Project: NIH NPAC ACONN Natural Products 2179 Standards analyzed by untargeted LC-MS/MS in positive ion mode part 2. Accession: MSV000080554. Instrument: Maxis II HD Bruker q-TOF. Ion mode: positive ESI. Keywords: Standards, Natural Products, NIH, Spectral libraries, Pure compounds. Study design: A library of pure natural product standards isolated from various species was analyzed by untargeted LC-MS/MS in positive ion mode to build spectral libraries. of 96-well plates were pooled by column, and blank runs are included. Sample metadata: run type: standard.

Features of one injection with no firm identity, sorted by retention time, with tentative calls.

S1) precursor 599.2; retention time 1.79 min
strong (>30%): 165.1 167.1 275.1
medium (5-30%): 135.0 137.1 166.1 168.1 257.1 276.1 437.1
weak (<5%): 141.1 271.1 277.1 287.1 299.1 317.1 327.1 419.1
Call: C27H35O15+; most likely C27H34O15 as [M+H]+. No structure assigned.

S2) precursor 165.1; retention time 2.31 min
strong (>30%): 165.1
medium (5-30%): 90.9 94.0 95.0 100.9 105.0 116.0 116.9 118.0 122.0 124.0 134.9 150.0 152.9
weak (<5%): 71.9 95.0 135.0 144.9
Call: Best ion formula, uncertain: C9H9O3+.

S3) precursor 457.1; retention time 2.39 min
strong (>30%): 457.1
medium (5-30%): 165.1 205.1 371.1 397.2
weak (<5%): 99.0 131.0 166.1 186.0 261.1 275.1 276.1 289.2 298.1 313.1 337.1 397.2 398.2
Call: Best ion formula, uncertain: C22H26NaO9+.
